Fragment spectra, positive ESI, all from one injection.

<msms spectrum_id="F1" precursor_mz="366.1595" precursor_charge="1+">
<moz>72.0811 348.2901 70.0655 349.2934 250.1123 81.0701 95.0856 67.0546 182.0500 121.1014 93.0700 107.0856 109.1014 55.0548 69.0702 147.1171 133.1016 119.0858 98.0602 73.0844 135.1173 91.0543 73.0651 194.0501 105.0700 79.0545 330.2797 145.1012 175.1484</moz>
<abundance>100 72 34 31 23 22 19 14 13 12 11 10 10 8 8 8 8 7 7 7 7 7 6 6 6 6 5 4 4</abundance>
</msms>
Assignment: Low-mass fragments fit 147.1171 C11H15+, 135.1173 C10H15+, 133.1016 C10H13+, 121.1014 C9H13+, 119.0858 C9H11+, 109.1014 C8H13+, 107.0856 C8H11+, 105.0700 C8H9+, 98.0602 C5H8NO+, 95.0856 C7H11+, 93.0700 C7H9+, 91.0543 C7H7+, 81.0701 C6H9+, 79.0545 C6H7+, 73.0651 C4H9O+, 72.0811 C4H10N+, 70.0655 C4H8N+, 69.0702 C5H9+, 67.0546 C5H7+, 55.0548 C4H7+. Possible markers: 70.0655 (proline immonium). No formula scored well. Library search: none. RT = 237 s

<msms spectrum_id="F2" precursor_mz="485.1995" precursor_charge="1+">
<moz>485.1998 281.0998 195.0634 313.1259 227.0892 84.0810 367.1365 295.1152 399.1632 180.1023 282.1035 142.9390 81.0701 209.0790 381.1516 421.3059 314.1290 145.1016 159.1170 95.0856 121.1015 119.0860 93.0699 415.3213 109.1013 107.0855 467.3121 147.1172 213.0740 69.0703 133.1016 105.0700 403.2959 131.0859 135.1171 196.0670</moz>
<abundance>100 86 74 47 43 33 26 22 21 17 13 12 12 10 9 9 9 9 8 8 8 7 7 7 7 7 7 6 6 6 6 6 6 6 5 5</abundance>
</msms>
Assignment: Low-mass fragments fit 159.1170 C12H15+, 147.1172 C11H15+, 145.1016 C11H13+, 135.1171 C10H15+, 133.1016 C10H13+, 131.0859 C10H11+, 121.1015 C9H13+, 119.0860 C9H11+, 109.1013 C8H13+, 107.0855 C8H11+, 105.0700 C8H9+, 95.0856 C7H11+, 93.0699 C7H9+, 84.0810 C5H10N+, 81.0701 C6H9+, 69.0703 C5H9+. Possible markers: 84.0810 (lysine or pipecolate immonium). No formula scored well. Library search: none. RT = 242 s

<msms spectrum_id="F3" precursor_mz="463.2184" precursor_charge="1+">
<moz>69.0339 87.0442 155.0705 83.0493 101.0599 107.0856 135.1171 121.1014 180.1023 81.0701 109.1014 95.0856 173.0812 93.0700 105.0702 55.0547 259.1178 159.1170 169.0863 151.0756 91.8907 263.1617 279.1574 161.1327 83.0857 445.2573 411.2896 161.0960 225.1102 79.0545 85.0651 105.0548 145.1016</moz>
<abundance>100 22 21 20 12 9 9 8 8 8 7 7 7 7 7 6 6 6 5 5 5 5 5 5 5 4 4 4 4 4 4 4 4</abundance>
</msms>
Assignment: Best ion formula, uncertain: C21H35O11+. RT = 242 s.
Peaks:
  55.0547: C4H7+
  69.0339: C4H5O+
  79.0545: C6H7+
  81.0701: C6H9+
  83.0493: C5H7O+
  83.0857: C6H11+
  85.0651: C5H9O+
  87.0442: C4H7O2+
  93.0700: C7H9+
  95.0856: C7H11+
  101.0599: C5H9O2+
  105.0548: C4H9O3+
  105.0702: C8H9+
  107.0856: C8H11+
  109.1014: C8H13+
  121.1014: C9H13+
  135.1171: C10H15+
  145.1016: C11H13+
  151.0756: C9H11O2+
  155.0705: C8H11O3+
  159.1170: C12H15+
  161.0960: C11H13O+
  161.1327: C12H17+
  169.0863: C9H13O3+
  173.0812: C8H13O4+
  259.1178: C12H19O6+

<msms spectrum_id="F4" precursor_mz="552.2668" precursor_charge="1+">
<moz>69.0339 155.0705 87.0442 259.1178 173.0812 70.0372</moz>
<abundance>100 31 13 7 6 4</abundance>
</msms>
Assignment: [M+NH4]+ of C24H38O13, probably CC(O)CC(=O)OC(C)CC(=O)OC(C)CC(=O)OC(C)CC(=O)OC(C)CC(=O)OC(C)CC(=O)O. RT = 247 s.
Peaks:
  69.0339: C4H5O+
  87.0442: C4H7O2+
  155.0705: C8H11O3+
  173.0812: C8H13O4+
  259.1178: C12H19O6+
Structure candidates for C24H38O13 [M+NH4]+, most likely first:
  0.79 CC(O)CC(=O)OC(C)CC(=O)OC(C)CC(=O)OC(C)CC(=O)OC(C)CC(=O)OC(C)CC(=O)O
  0.21 other

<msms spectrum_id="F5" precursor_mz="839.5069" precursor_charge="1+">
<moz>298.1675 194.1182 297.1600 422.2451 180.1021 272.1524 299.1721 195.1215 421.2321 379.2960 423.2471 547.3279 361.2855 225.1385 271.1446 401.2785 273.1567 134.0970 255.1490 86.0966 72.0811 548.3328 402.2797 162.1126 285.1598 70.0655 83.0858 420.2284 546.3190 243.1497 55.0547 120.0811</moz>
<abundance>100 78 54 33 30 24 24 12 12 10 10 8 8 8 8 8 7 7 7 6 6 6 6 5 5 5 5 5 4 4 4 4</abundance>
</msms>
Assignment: Low-mass fragments fit 162.1126 C7H16NO3+, 134.0970 C9H12N+, 86.0966 C5H12N+, 72.0811 C4H10N+, 70.0655 C4H8N+. No formula scored well. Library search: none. RT = 236 s

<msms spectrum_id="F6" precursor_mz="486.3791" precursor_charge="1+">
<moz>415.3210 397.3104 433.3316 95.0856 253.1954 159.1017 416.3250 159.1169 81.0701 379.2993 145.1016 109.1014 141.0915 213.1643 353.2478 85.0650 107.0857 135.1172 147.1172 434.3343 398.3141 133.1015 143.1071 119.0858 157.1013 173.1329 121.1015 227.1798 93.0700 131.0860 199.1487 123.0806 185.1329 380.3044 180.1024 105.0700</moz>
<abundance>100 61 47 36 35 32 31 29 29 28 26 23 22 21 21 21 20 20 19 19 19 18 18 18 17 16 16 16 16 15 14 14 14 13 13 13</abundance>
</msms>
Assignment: Best ion formula, uncertain: C27H52NO6+. RT = 237 s.
Peaks:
  81.0701: C6H9+
  85.0650: C5H9O+
  93.0700: C7H9+
  95.0856: C7H11+
  105.0700: C8H9+
  107.0857: C8H11+
  109.1014: C8H13+
  119.0858: C9H11+
  121.1015: C9H13+
  123.0806: C8H11O+
  131.0860: C10H11+
  133.1015: C10H13+
  135.1172: C10H15+
  141.0915: C8H13O2+
  143.1071: C8H15O2+
  145.1016: C11H13+
  147.1172: C11H15+
  157.1013: C12H13+
  159.1017: C8H15O3+
  159.1169: C12H15+
  173.1329: C13H17+
  180.1024: C10H14NO2+
  185.1329: C14H17+
  199.1487: C15H19+
  213.1643: C16H21+
  227.1798: C17H23+
  253.1954: C19H25+
  397.3104: C27H41O2+ (loss of H11NO4)
  415.3210: C27H43O3+ (loss of H9NO3)
  433.3316: C27H45O4+ (loss of 2 H2O + NH3)
Structure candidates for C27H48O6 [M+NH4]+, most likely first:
  0.10 CC(CO)CCCC(C)C1C(O)C(O)C2C3CC(O)C4(O)CC(O)CCC4(C)C3CCC12C
  0.08 Scymnol, CC(CCC(O)C(CO)CO)C1CCC2C3C(O)CC4CC(O)CCC4(C)C3CC(O)C12C
  0.82 other

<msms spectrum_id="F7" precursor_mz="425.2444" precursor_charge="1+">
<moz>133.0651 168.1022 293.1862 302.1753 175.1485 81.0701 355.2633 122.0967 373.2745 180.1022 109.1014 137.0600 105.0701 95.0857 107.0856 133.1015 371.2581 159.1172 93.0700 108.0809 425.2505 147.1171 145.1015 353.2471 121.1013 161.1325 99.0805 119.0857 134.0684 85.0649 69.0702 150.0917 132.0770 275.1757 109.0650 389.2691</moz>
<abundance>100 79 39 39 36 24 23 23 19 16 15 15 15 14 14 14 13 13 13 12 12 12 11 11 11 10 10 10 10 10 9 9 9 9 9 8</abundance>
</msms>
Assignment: Low-mass fragments fit 161.1325 C12H17+, 159.1172 C12H15+, 150.0917 C9H12NO+, 147.1171 C11H15+, 145.1015 C11H13+, 137.0600 C8H9O2+, 133.1015 C10H13+, 122.0967 C8H12N+, 121.1013 C9H13+, 119.0857 C9H11+, 109.1014 C8H13+, 109.0650 C7H9O+, 108.0809 C7H10N+, 107.0856 C8H11+, 105.0701 C8H9+, 99.0805 C6H11O+, 95.0857 C7H11+, 93.0700 C7H9+, 85.0649 C5H9O+, 81.0701 C6H9+, 69.0702 C5H9+. Ranked ion formulas (unconfirmed): C25H33N2O4+ (87% of fragment height). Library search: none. RT = 245 s

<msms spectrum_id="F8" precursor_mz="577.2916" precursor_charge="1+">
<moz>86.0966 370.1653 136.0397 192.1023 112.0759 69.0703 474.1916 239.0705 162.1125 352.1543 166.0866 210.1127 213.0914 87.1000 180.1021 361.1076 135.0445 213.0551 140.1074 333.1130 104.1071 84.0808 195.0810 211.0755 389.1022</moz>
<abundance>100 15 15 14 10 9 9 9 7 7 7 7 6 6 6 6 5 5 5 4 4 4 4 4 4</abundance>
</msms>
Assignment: Ion C33H41N2O7+, likely [M+H]+ of C33H40N2O7; structure open. RT = 244 s.
Peaks:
  69.0703: C5H9+
  84.0808: C5H10N+
  86.0966: C5H12N+
  104.1071: C5H14NO+
  112.0759: C6H10NO+
  135.0445: C8H7O2+
  136.0397: C7H6NO2+
  140.1074: C8H14NO+
  162.1125: C7H16NO3+
  166.0866: C9H12NO2+
  180.1021: C10H14NO2+
  192.1023: C11H14NO2+
  195.0810: C14H11O+
  210.1127: C11H16NO3+
  211.0755: C14H11O2+
  213.0551: C13H9O3+
  213.0914: C14H13O2+
  239.0705: C15H11O3+
  333.1130: C21H17O4+
  352.1543: C21H22NO4+
  361.1076: C22H17O5+
  370.1653: C21H24NO5+
  389.1022: C23H17O6+
  474.1916: C28H28NO6+

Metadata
Source: Homo sapiens
Mass spectrometer: Q Exactive
Preparation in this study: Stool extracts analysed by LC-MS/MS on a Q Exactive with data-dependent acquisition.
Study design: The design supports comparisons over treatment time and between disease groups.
Clinical group: inflammatory bowel disease
Material: feces
Time: week 3
Study: Untargeted Metabolomics Samples UCSD
